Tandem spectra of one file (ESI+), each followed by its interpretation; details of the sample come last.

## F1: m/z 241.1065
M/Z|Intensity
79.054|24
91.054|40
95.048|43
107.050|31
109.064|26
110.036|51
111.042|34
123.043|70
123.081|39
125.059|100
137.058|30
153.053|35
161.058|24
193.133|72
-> Ion formula probably C12H17O5+. Observed at 2.7 min.
Peak formulas, by exact mass: 153.053 C8H9O3+; 125.059 C7H9O2+; 123.043 C7H7O2+; 110.036 C6H6O2+•; 109.064 C7H9O+; 107.050 C7H7O+; 95.048 C6H7O+; 91.054 C7H7+; 79.054 C6H7+

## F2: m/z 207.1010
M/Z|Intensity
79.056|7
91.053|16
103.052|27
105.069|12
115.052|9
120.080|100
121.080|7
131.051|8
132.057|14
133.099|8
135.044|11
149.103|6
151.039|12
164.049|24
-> Precursor loses C4H8 to 151.039. By mass alone: 105.069 C8H9+. No formula scored well. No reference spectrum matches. Observed at 2.7 min.

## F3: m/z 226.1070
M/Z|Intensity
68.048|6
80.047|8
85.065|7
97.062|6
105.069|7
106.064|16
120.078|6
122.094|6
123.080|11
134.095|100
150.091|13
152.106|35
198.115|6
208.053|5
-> Ion formula C11H16NO4+; adduct and structure open. This scan alone may not settle the call. Observed at 2.9 min.

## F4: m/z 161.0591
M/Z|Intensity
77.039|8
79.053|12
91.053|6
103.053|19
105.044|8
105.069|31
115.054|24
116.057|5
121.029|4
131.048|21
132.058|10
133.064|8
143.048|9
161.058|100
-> C10H9O2+; most likely C10H8O2 as [M+H]+. No structure assigned. Observed at 3.0 min.
Peak formulas, by exact mass: 161.058 C10H9O2+ precursor; 143.048 C10H7O+; 133.064 C9H9O+; 132.058 C9H8O+•; 131.048 C9H7O+; 121.029 C7H5O2+; 115.054 C9H7+; 105.069 C8H9+; 103.053 C8H7+; 91.053 C7H7+; 79.053 C6H7+; 77.039 C6H5+
Structure candidates for C10H8O2 [M+H]+, most likely first: 6-Methylcoumarin, Cc1ccc2oc(=O)ccc2c1, p=0.21; 7-Methylcoumarin, Cc1ccc2ccc(=O)oc2c1, p=0.10; not listed, p=0.69

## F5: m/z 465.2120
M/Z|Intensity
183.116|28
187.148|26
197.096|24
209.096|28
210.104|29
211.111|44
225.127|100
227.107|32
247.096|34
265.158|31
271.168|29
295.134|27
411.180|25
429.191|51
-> Ion formula probably C24H33O9+. Observed at 3.0 min.
Peak formulas, by exact mass: 411.180 C24H27O6+; 271.168 C18H23O2+; 265.158 C19H21O+; 247.096 C14H15O4+; 227.107 C15H15O2+; 225.127 C16H17O+; 211.111 C15H15O+; 210.104 C15H14O+•; 209.096 C15H13O+; 197.096 C14H13O+; 187.148 C14H19+; 183.116 C14H15+

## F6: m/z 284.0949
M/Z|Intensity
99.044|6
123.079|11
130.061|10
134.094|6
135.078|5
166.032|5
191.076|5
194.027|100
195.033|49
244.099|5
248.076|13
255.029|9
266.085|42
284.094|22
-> Precursor loses H2O to 266.085. By mass alone: 99.044 C5H7O2+. No formula scored well. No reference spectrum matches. Observed at 3.0 min.

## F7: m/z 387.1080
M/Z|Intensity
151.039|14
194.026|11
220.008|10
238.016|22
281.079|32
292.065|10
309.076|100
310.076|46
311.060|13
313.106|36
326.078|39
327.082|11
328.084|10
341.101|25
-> C20H19O8+; most likely C20H18O8 as [M+H]+. No structure assigned. This scan alone may not settle the call. Observed at 3.1 min.
Peak formulas, by exact mass: 341.101 C19H17O6+; 326.078 C18H14O6+•; 313.106 C18H17O5+; 309.076 C18H13O5+; 281.079 C17H13O4+; 151.039 C8H7O3+
Structure candidates for C20H18O8 [M+H]+, most likely first: 8,5'-Diferulic acid, COc1cc(C=C(C(=O)O)c2cc(C=CC(=O)O)cc(OC)c2O)ccc1O, p=0.15; COc1cc(C=C(C(=O)O)C(=Cc2ccc(O)c(OC)c2)C(=O)O)ccc1O, p=0.08; COc1cc(C=C(C(=O)O)c2c(C=CC(=O)O)ccc(OC)c2O)ccc1O, p=0.07; Terphenolide, COc1cc(-c2ccc(O)cc2)c(OC)c(O)c1C1=CC(=O)OC1CC(=O)O, p=0.03; not listed, p=0.67

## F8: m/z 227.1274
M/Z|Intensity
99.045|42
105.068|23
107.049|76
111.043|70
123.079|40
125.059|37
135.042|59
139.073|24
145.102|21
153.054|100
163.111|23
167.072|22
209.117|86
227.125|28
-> C12H19O4+; most likely C12H18O4 as [M+H]+. No structure assigned. This scan alone may not settle the call. Observed at 3.1 min.
Peak formulas, by exact mass: 227.125 C12H19O4+ precursor; 209.117 C12H17O3+; 163.111 C11H15O+; 153.054 C8H9O3+; 145.102 C11H13+; 125.059 C7H9O2+; 123.079 C8H11O+; 111.043 C6H7O2+; 107.049 C7H7O+

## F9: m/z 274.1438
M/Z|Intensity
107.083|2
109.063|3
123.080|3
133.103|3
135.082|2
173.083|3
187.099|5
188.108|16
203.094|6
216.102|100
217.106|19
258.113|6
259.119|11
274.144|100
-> C16H20NO3+; most likely C16H19NO3 as [M+H]+. No structure assigned. Observed at 3.1 min.
Peak formulas, by exact mass: 274.144 C16H20NO3+ precursor; 259.119 C15H17NO3+•; 216.102 C13H14NO2+

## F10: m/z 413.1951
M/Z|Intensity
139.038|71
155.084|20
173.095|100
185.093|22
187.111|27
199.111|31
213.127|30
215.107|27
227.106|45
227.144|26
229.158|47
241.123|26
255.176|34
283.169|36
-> By mass alone: 139.038 C7H7O3+. No formula scored well. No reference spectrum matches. Observed at 3.1 min.

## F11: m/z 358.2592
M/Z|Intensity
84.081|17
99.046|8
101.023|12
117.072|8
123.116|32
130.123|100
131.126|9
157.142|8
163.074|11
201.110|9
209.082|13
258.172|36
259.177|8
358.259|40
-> C19H36NO5+; most likely C19H35NO5 as [M+H]+. No structure assigned. Likely class: Fatty Acyls. This scan alone may not settle the call. Observed at 3.2 min.
Peak formulas, by exact mass: 358.259 C19H36NO5+ precursor; 130.123 C7H16NO+; 123.116 C9H15+; 101.023 C4H5O3+; 84.081 C5H10N+

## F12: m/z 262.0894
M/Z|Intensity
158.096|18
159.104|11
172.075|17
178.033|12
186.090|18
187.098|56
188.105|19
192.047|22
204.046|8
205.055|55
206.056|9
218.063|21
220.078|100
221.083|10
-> C14H16NO2S+; most likely C14H15NO2S as [M+H]+. No structure assigned. Observed at 3.3 min.
Peak formulas, by exact mass: 220.078 C12H14NOS+; 218.063 C12H12NOS+; 205.055 C11H11NOS+•; 204.046 C11H10NOS+; 192.047 C10H10NOS+; 187.098 C12H13NO+•; 172.075 C11H10NO+; 159.104 C11H13N+•; 158.096 C11H12N+

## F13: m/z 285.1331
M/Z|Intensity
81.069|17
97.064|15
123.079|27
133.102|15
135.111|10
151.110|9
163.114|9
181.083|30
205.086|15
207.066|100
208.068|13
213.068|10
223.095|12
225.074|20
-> Ion formula probably C14H21O6+. Observed at 3.4 min.

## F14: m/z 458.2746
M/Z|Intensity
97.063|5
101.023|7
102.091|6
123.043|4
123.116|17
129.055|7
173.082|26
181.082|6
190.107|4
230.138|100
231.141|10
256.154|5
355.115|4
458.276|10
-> C23H40NO8+; most likely C23H39NO8 as [M+H]+. No structure assigned. Likely class: Carboxylic acids and derivatives. Observed at 3.4 min.
Peak formulas, by exact mass: 458.276 C23H40NO8+ precursor; 256.154 C13H22NO4+; 230.138 C11H20NO4+; 190.107 C8H16NO4+; 129.055 C6H9O3+; 123.116 C9H15+; 123.043 C7H7O2+; 102.091 C5H12NO+; 101.023 C4H5O3+
Structure candidates for C23H39NO8 [M+H]+, most likely first: CCOC(=O)CCC(=O)OCCN1C(C)(C)CC(OC(=O)CCC(=O)OCC)CC1(C)C (in silico), p=0.22; not listed, p=0.78

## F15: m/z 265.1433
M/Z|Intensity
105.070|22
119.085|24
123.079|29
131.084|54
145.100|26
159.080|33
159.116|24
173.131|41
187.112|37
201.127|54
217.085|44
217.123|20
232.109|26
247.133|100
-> C15H21O4+; most likely C15H20O4 as [M+H]+. No structure assigned. Observed at 3.8 min.
Peak formulas, by exact mass: 232.109 C14H16O3+•; 217.085 C13H13O3+; 201.127 C14H17O+; 187.112 C13H15O+; 173.131 C13H17+; 159.116 C12H15+; 159.080 C11H11O+; 145.100 C11H13+; 131.084 C10H11+; 119.085 C9H11+; 105.070 C8H9+

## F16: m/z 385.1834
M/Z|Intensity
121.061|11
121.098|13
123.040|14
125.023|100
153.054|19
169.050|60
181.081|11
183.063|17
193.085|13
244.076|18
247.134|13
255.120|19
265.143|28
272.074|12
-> By mass alone: 153.054 C8H9O3+, 125.023 C6H5O3+. No formula scored well. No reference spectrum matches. Observed at 3.9 min.

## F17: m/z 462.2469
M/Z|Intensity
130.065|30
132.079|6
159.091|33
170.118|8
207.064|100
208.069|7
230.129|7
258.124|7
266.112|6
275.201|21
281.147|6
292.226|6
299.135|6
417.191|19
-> By mass alone: 170.118 C9H16NO2+, 159.091 C10H11N2+, 130.065 C9H8N+. No formula scored well. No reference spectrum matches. Observed at 3.9 min.

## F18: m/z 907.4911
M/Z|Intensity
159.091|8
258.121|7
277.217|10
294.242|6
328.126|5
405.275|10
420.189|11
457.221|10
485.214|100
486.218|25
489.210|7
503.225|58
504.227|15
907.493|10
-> [M+H]+ of C46H66N8O11; a weak lead is Aselacin C, CCCCCC=CC=CC(=O)CCCCCCCC(=O)NC(CCC(N)=O)C(=O)NC1C(=O)NCCC(=O)NC(Cc2c[nH]c3ccccc23)C(=O)NC(CO)C(=O)NCC(=O)OC1C or something close to it. Likely class: Peptidomimetics. Observed at 3.9 min.
Peak formulas, by exact mass: 907.493 C46H67N8O11+ precursor; 503.225 C27H35O9+; 294.242 C18H32NO2+; 159.091 C10H11N2+
Structure candidates for C46H66N8O11 [M+H]+, most likely first: Aselacin C, CCCCCC=CC=CC(=O)CCCCCCCC(=O)NC(CCC(N)=O)C(=O)NC1C(=O)NCCC(=O)NC(Cc2c[nH]c3ccccc23)C(=O)NC(CO)C(=O)NCC(=O)OC1C, p=0.42; not listed, p=0.58

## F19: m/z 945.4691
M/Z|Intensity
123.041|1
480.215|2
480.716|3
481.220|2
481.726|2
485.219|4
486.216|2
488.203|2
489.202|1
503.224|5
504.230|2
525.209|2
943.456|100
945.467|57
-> Ion formula C46H66N8NaO12+; adduct and structure open. This ion alone may not settle the call. Observed at 3.9 min.

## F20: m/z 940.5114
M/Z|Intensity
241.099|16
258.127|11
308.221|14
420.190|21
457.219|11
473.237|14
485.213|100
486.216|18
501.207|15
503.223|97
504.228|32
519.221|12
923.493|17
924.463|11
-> Ion formula probably C46H70N9O12+. This ion alone may not settle the call. Observed at 3.9 min.
Peak formulas, by exact mass: 457.219 C22H29N6O5+; 420.190 C24H26N3O4+; 308.221 C18H30NO3+; 258.127 C19H16N+

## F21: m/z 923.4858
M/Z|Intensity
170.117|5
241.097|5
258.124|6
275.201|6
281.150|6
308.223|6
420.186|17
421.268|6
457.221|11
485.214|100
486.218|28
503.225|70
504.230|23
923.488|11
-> Tentatively CC(O)CCCC=CC=CC(=O)CCCCCCCC(=O)NC(CCC(N)=O)C(=O)NC1C(O)=NCCC(O)=NC(Cc2c[nH]c3ccccc23)C(O)=NC(CO)C(O)=NCC(=O)OC1C (C46H66N8O12, [M+H]+). Likely class: Peptidomimetics. Observed at 3.9 min.
Peak formulas, by exact mass: 923.488 C46H67N8O12+ precursor; 503.225 C27H35O9+; 281.150 C15H17N6+; 275.201 C18H27O2+; 241.097 C14H13N2O2+; 170.117 C9H16NO2+
Structure candidates for C46H66N8O12 [M+H]+, most likely first: CC(O)CCCC=CC=CC(=O)CCCCCCCC(=O)NC(CCC(N)=O)C(=O)NC1C(O)=NCCC(O)=NC(Cc2c[nH]c3ccccc23)C(O)=NC(CO)C(O)=NCC(=O)OC1C, p=0.64; not listed, p=0.36

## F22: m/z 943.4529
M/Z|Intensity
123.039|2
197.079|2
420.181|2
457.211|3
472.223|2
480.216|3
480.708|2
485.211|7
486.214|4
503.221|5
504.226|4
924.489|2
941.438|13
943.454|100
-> No formula scored well. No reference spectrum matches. Observed at 4.0 min.

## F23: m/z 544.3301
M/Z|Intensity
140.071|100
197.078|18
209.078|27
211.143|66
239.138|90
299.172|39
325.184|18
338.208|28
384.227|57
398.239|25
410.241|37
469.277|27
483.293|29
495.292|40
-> By mass alone: 140.071 C7H10NO2+. No formula scored well. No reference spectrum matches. Observed at 4.1 min.

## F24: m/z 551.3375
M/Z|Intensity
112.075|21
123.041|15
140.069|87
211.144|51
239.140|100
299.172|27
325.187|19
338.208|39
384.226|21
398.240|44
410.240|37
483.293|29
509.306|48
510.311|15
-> By mass alone: 112.075 C6H10NO+. No formula scored well. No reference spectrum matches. Observed at 4.1 min.

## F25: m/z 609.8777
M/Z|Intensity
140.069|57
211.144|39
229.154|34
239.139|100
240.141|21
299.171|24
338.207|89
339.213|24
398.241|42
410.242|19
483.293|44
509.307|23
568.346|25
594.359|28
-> No formula scored well. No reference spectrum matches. Observed at 4.2 min.

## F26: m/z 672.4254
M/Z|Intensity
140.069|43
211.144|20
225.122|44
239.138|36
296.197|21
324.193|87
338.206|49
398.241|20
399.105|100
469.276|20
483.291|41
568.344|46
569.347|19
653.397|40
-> No formula scored well. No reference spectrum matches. Observed at 4.3 min.

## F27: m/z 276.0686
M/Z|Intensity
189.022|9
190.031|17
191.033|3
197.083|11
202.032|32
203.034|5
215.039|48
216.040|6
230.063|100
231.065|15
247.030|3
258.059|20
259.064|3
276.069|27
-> C14H14NO3S+; most likely C14H13NO3S as [M+H]+. No structure assigned. Observed at 4.3 min.
Peak formulas, by exact mass: 276.069 C14H14NO3S+ precursor; 230.063 C13H12NOS+; 215.039 C12H9NOS+•; 202.032 C11H8NOS+; 197.083 C13H11NO+•; 190.031 C10H8NOS+

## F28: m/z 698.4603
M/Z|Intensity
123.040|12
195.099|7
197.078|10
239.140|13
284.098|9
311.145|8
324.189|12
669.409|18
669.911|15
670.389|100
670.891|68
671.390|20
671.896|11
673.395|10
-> No formula scored well. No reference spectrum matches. Observed at 4.3 min.

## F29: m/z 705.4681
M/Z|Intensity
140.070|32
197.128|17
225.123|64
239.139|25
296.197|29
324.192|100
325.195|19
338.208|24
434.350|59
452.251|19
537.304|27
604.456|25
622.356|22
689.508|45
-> By mass alone: 140.070 C7H10NO2+. Formula candidates: C39H65N2O9+ 0.23. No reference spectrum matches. Observed at 4.3 min.

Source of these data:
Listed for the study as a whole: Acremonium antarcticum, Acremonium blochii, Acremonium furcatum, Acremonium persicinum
Mass spectrometer: impact HD
Preparation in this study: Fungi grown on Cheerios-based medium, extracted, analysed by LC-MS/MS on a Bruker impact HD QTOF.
Medium: Cheerios-based medium
Method: LC-MS/MS, Bruker impact HD
Data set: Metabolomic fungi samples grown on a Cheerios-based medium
